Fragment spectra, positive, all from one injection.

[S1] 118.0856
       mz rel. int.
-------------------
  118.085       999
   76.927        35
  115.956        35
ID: Best ion formula, uncertain: C5H12NO2+. This scan alone may not settle the call. tR 8.4 min.

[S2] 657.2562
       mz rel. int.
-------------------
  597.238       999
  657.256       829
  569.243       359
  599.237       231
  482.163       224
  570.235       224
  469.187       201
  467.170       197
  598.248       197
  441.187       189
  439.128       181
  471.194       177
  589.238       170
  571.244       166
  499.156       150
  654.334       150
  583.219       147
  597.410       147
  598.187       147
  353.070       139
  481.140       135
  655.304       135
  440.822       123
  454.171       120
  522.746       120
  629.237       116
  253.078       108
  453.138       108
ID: Best ion formula, uncertain: C35H37N4O9+. Another ion of the same compound would help confirm this. Estimated probability 0.57. tR 8.5 min.
Assigned peaks: 657.256 = precursor; 599.237 = C34H35N2O8+; 598.187 = C32H28N3O9+; 597.238 = C33H33N4O7+; 583.219 = C32H31N4O7+; 569.243 = C32H33N4O6+; 453.138 = C22H21N4O7+

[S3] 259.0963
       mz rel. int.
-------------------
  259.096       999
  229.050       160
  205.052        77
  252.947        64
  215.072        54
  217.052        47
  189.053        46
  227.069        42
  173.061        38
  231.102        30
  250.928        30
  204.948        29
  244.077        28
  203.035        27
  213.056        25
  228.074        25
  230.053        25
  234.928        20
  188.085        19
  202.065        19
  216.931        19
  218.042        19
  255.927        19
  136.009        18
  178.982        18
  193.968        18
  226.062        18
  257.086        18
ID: The ion is C15H15O4+. tR 8.5 min.

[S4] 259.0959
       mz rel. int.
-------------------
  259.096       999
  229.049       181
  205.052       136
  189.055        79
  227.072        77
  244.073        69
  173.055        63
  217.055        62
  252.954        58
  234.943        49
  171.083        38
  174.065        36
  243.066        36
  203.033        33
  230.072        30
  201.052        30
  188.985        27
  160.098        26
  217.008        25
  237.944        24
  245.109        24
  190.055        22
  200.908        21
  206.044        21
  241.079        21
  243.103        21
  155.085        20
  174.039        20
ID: The ion is C15H15O4+. tR 8.5 min.

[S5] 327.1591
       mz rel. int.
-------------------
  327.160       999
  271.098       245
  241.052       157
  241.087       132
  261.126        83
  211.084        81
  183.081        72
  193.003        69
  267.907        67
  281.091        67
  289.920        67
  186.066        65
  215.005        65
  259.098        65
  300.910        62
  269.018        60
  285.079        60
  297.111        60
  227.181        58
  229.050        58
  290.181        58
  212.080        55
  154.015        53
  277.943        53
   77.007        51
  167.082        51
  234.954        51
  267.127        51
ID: Best ion formula, uncertain: C20H23O4+. tR 8.5 min.

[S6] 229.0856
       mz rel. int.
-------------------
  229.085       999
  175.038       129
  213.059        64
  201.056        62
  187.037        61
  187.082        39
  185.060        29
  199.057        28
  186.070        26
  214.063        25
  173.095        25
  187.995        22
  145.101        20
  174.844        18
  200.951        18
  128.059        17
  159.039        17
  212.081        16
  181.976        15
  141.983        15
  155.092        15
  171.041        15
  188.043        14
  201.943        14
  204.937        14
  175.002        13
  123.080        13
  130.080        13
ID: The ion is C14H13O3+. tR 8.6 min.

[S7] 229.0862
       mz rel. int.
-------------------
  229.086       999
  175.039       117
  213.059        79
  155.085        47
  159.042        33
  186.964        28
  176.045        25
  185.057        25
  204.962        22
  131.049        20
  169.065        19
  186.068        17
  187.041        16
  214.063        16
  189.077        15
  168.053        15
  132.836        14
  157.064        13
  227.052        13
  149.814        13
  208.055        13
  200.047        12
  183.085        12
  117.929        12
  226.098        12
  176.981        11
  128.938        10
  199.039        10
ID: The ion is C14H13O3+. tR 8.6 min.

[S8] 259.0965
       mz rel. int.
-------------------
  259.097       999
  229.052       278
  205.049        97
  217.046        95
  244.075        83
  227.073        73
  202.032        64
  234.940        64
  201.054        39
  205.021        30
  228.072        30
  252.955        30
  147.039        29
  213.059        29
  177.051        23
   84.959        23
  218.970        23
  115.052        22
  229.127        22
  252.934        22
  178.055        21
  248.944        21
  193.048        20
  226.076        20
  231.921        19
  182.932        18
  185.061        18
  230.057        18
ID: The ion is C15H15O4+. tR 8.6 min.

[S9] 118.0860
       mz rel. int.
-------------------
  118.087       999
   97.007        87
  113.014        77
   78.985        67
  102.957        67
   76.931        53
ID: Best ion formula, uncertain: C5H12NO2+. tR 8.6 min.

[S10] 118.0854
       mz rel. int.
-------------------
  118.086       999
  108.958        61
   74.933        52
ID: Best ion formula, uncertain: C5H12NO2+. This scan alone may not settle the call. tR 8.7 min.

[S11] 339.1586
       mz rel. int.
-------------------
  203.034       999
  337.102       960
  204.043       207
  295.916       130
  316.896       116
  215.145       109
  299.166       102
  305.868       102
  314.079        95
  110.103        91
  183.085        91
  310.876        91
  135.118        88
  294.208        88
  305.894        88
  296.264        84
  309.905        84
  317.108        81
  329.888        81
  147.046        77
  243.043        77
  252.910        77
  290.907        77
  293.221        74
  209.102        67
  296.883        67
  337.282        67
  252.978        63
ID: Best ion formula, uncertain: C21H23O4+. tR 8.7 min.

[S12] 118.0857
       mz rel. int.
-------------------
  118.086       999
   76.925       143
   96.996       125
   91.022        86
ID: Best ion formula, uncertain: C5H12NO2+. tR 8.7 min.

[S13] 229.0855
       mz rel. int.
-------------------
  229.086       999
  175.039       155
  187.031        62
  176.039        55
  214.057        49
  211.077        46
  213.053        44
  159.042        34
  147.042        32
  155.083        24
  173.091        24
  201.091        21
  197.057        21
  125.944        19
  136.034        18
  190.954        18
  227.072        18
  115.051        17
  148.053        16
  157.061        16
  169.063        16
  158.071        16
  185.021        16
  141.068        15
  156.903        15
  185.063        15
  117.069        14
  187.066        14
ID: The ion is C14H13O3+. tR 8.8 min.

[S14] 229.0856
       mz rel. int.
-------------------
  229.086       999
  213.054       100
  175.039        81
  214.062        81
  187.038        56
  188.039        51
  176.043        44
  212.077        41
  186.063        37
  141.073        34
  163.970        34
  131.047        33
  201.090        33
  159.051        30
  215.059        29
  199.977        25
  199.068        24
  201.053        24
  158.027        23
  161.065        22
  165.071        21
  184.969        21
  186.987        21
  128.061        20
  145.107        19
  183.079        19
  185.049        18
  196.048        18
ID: The ion is C14H13O3+. tR 8.8 min.

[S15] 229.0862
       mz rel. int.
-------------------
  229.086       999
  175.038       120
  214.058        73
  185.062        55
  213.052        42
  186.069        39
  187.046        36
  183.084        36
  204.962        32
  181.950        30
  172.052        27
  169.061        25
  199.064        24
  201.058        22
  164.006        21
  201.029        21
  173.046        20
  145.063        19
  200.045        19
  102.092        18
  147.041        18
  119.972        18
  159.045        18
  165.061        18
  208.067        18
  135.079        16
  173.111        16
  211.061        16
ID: The ion is C14H13O3+. tR 8.8 min.

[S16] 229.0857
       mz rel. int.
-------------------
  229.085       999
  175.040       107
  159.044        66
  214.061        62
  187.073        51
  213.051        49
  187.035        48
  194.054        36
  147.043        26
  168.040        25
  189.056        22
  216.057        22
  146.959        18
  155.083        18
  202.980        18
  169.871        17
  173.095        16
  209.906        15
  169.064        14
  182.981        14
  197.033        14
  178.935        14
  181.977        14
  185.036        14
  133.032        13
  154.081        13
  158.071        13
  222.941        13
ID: The ion is C14H13O3+. tR 8.9 min.

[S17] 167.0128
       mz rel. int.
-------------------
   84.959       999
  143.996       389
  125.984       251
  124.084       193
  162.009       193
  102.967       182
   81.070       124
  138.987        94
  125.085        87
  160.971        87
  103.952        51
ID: Reads as calcium adduct ion (CaC5H7N2O2+). Estimated probability 0.89. tR 8.9 min.

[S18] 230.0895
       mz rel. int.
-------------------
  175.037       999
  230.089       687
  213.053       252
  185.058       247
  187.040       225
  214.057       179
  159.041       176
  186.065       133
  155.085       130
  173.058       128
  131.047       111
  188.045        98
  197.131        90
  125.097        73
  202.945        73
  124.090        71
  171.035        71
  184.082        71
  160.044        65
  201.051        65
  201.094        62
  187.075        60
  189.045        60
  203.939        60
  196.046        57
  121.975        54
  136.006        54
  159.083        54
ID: The ion is C14H13O3+. The selected precursor is its M+1 isotope peak. tR 9.0 min.

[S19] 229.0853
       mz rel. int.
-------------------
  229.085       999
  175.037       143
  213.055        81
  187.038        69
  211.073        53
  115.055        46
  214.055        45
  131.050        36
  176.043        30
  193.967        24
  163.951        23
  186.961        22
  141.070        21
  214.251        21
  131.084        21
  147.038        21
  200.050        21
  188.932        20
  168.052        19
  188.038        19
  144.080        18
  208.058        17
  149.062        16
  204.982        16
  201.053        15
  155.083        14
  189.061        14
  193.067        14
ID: Ion C14H13O3+, likely [M+H]+ of C14H12O3; structure open. tR 9.0 min.

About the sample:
Source: Citrus sinensis
Mass spectrometer: maXis 4G
Preparation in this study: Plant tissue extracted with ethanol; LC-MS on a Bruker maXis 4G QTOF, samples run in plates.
This injection: hlb disease rating: 4; material: Leaf; health: Sick; strain: Ruby Red; genotype: rootstock: 897 (Cleo x Flying Dragon Trifoliate)
Dataset: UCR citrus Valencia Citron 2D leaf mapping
